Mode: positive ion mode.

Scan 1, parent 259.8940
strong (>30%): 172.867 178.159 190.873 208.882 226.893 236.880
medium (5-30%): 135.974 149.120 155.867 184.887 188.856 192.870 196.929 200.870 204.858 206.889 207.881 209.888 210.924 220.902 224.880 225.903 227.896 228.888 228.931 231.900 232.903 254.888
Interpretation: Reads as inorganic or metal-containing ion. Elutes at 12.2 min.

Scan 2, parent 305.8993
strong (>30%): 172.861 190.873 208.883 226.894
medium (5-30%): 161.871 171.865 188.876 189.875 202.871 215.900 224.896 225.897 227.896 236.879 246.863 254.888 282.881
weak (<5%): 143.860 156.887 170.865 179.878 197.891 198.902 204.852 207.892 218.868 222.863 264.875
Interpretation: Reads as inorganic or metal-containing ion. Elutes at 12.4 min.

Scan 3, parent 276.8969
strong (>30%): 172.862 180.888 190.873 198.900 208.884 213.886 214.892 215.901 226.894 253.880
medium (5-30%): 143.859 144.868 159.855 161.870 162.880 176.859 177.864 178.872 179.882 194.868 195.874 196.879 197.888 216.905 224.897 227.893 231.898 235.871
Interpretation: Reads as inorganic or metal-containing ion. Elutes at 12.4 min.

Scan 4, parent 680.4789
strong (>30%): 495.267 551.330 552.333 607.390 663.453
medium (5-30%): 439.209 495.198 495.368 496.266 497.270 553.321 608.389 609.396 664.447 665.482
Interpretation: Best ion formula, uncertain: C42H67NO4P+. Class: Organic phosphoric acids and derivatives. Elutes at 11.2 min.
Peaks:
495.267 C30H40O4P+
551.330 C34H48O4P+
607.390 C38H56O4P+ loss of C4H11N
608.389 C37H55NO4P+ loss of C5H12
663.453 C42H64O4P+ loss of NH3
664.447 C41H63NO4P+ loss of CH4

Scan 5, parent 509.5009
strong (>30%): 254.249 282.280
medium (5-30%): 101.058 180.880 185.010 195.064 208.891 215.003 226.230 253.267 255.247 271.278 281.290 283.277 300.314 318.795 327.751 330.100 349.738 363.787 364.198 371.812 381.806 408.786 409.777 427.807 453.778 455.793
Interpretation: Best ion formula, uncertain: C32H65N2O2+. This scan alone may not settle the call. Elutes at 10.6 min.
Peaks:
254.249 C16H32NO+
282.280 C18H36NO+

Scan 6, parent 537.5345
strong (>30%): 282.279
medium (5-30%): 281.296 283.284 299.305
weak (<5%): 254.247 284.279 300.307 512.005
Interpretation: Tentatively N-[2-(hexadecanoylamino)ethyl]hexadecanamide, CCCCCCCCCCCCCCCC(=O)NCCNC(=O)CCCCCCCCCCCCCCC or a related isomer (C34H68N2O2, [M+H]+). Class: Fatty Acyls. Elutes at 11.3 min.
Ranked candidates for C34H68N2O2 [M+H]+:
0.68 N-[2-(hexadecanoylamino)ethyl]hexadecanamide, CCCCCCCCCCCCCCCC(=O)NCCNC(=O)CCCCCCCCCCCCCCC
0.32 other
Peaks:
281.296 C18H37N2+
282.279 C18H36NO+
299.305 C18H39N2O+

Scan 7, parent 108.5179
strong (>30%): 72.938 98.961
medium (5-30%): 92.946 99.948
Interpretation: Reads as inorganic or metal-containing ion. Elutes at 12.2 min.

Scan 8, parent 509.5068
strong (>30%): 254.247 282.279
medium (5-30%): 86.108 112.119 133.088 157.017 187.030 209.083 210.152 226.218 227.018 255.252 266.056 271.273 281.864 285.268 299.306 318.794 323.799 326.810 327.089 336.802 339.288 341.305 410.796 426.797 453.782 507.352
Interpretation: Best ion formula, uncertain: C32H65N2O2+. This scan alone may not settle the call. Elutes at 10.6 min.
Peaks:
254.247 C16H32NO+
282.279 C18H36NO+
299.306 C18H39N2O+

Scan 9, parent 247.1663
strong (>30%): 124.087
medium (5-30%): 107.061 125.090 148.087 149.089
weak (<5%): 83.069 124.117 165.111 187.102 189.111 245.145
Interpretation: Composition C12H19N6+; not identified further. This scan alone may not settle the call. Elutes at 12.2 min.
Peaks:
107.061 C6H7N2+
124.087 C6H10N3+
148.087 C8H10N3+ loss of C4H9N3

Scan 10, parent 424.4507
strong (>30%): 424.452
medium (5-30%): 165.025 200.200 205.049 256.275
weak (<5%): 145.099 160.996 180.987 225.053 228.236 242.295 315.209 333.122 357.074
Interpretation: Best ion formula, uncertain: C28H58NO+. This scan alone may not settle the call. Elutes at 10.8 min.

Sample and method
Source: Homo sapiens
MS platform: maXis
Study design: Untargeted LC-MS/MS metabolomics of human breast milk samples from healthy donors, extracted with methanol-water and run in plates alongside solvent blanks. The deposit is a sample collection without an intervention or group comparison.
Clinical group: healthy
Method: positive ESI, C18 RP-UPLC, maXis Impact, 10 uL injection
Material: breast milk
Extract: methanol-water (4:1)
